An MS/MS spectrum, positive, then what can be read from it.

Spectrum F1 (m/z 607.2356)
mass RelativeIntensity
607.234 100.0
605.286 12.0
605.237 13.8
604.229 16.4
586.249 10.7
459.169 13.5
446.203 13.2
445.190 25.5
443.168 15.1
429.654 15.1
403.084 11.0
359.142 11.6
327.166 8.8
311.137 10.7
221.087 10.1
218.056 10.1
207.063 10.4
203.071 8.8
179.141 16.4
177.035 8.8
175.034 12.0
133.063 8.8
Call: Tentative composition C28H40NaO13+. This scan alone may not settle the call. Confidence 0.80. Observed at 2.3 min.
Peak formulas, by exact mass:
  133.063: C7H10NaO+
  177.035: C4H10NaO6+
  179.141: C10H20NaO+
  203.071: C12H11O3+
  207.063: C9H12NaO4+
  327.166: C13H27O9+
  443.168: C22H28NaO8+ (C6H12O5 lost)
  445.190: C17H33O13+ (C11H7Na lost)
  607.234: C28H40NaO13+ precursor
Ranked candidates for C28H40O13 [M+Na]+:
  COc1cc(CC(CO)C(COC2OC(CO)C(O)C(O)C2O)Cc2cc(OC)c(O)c(OC)c2)cc(OC)c1O, p=15%
  COc1cc(CC(CO)C(CO)Cc2cc(OC)c(OC3OC(CO)C(O)C(O)C3O)c(OC)c2)cc(OC)c1O, p=8%
  COc1cc(CCCO)cc(OC)c1OC(CO)Cc1cc(OC)c(OC2OC(CO)C(O)C(O)C2O)c(OC)c1, p=7%
  not listed, p=70%

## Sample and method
Sample origin: Citrus sinensis
Instrument: maXis 4G
Preparation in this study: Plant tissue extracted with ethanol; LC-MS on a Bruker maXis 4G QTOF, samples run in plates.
Study design: Citrus trees in groves affected by huanglongbing (HLB, citrus greening) were sampled for leaves, roots and budwood, and extracted with ethanol for untargeted metabolomics. The design compares tissues and disease ratings across rootstocks, scions and groves.
Health: Survivor
Genotype: rootstock: Swingle
Strain: Hamlin
Material: Roots
Hlb disease rating: 1
Dataset: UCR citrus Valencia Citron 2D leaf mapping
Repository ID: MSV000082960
